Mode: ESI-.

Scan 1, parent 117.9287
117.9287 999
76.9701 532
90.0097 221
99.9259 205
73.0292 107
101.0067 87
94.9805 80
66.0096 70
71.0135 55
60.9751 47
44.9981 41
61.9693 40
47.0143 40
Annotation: Likely inorganic or metal-containing ion. Estimated probability 0.80. The spectrum may be mixed. RT = 0.6 min CE 30.

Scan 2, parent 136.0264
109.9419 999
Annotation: Ion formula probably C4H2N5O-. This scan alone may not settle the call. The spectrum may be mixed. RT = 0.6 min CE 30.

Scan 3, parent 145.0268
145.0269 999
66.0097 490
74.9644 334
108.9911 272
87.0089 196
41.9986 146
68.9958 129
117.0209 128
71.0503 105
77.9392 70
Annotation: Fragments with one fitting formula: 87.0089 C3H3O3-. The spectrum may be mixed. RT = 0.6 min CE 30.

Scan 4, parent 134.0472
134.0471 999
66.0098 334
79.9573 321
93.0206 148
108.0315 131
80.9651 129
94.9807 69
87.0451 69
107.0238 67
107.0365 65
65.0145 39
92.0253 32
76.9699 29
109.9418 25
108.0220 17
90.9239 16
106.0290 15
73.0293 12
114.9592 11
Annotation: Likely formula C5H5N5 ([M-H]-, ion C5H4N5-). Estimated probability 0.83. The spectrum may be mixed. RT = 0.6 min CE 30.
Assigned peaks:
  m/z 65.0145 C3HN2- (loss of C2H3N3)
  m/z 92.0253 C4H2N3- (loss of CH2N2)
  m/z 107.0365 C4H3N4- (loss of HCN)
  m/z 134.0471 precursor

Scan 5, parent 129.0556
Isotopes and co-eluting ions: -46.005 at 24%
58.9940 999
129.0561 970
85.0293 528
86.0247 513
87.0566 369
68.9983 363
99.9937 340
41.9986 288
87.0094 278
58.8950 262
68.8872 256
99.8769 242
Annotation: Ion formula probably C6H9O3-. RT = 0.6 min CE 30.

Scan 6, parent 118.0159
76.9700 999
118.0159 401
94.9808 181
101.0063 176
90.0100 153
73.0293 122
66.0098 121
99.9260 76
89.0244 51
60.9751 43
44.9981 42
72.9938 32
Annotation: Unassigned. The spectrum may be mixed. RT = 0.6 min CE 30.

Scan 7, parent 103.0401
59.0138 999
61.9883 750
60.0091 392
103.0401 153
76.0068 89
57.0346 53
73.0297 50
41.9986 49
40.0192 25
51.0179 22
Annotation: Ion formula C4H7O3-; adduct and structure open. The spectrum may be mixed. RT = 0.6 min CE 30.

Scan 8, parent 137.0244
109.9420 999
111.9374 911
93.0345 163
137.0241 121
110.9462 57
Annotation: Likely formula C7H6O3 ([M-H]-, ion C7H5O3-). Some main peaks are unassigned, so the spectrum may be mixed. The spectrum may be mixed. RT = 0.6 min CE 30.

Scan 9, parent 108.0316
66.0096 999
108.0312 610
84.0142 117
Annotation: Likely formula C3H3N5 ([M-H]-, ion C3H2N5-). This scan alone may not settle the call. Estimated probability 0.92. RT = 0.7 min CE 30.

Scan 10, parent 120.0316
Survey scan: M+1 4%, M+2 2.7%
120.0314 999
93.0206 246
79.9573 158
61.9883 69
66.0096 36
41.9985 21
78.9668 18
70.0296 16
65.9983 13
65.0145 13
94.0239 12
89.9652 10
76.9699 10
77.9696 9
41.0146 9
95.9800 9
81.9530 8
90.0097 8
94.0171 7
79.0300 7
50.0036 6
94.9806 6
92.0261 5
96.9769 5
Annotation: Ion formula probably C4H2N5-. Estimated probability 0.62. RT = 0.7 min CE 30.
Assigned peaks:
  m/z 65.0145 C3HN2- (loss of CHN3)
  m/z 120.0314 precursor

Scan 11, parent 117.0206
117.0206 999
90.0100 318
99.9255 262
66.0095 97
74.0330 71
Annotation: Ion formula probably C5HN4-. May be an in-source fragment. The spectrum may be mixed. RT = 0.7 min CE 30.

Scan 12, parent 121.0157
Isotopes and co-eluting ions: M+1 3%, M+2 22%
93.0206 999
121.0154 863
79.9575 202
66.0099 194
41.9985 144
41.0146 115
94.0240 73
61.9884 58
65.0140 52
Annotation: Likely formula C4H2N4O ([M-H]-, ion C4HN4O-). Estimated probability 0.74. RT = 0.7 min CE 30.
Assigned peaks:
  m/z 65.0140 C3HN2- (loss of CN2O)
  m/z 121.0154 precursor
Candidates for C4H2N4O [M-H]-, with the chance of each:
  1H-imidazo[4,5-d]imidazol-5-one, O=C1N=c2nc[nH]c2=N1 0.11
  imidazo[1,2-b][1,2,4]triazol-6-one, O=C1C=Nc2ncnn21 0.07
  O=C1N=CN=C2NN=C12 (in silico) 0.06
  not listed 0.76

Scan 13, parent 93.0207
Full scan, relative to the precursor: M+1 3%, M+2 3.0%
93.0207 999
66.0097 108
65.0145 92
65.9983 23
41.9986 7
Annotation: Likely formula C3H2N4 ([M-H]-, ion C3HN4-). RT = 0.7 min CE 30.

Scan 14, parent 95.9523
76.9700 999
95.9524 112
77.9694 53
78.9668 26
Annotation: Likely inorganic or metal-containing ion. Estimated probability 0.80. The spectrum may be mixed. RT = 0.7 min CE 30.

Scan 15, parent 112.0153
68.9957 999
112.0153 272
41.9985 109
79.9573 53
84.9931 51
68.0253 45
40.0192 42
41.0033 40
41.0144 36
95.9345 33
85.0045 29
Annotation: Likely formula C3H3N3O2 ([M-H]-, ion C3H2N3O2-). The spectrum may be mixed. RT = 0.7 min CE 30.

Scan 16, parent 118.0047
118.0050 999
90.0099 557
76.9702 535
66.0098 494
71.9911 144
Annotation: Ion formula probably C5N3O-. The spectrum may be mixed. RT = 0.7 min CE 30.

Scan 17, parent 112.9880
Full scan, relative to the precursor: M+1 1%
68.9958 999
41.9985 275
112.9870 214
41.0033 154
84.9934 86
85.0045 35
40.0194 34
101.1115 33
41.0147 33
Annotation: Ion formula probably C4HO4-. This scan alone may not settle the call. RT = 0.7 min CE 30.

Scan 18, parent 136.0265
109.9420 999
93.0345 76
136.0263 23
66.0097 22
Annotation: Likely formula C4H3N5O ([M-H]-, ion C4H2N5O-). The spectrum may be mixed. RT = 0.7 min CE 30.

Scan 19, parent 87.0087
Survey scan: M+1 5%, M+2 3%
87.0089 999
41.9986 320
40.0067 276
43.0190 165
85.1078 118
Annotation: Ion formula probably C3H3O3-. RT = 0.7 min CE 30.

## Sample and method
Acquired on: Thermo Orbitrap Exploris 120
Study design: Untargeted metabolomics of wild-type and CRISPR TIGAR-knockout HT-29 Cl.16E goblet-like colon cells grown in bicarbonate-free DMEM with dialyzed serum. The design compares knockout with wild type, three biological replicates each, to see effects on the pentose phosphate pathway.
Sample: run type: pooled QC; material: Tumor cells; chromatography: HILIC; ACQUITY UPLC BEH Amide (150 x 2.1 mm, 1.7 μm)
Study: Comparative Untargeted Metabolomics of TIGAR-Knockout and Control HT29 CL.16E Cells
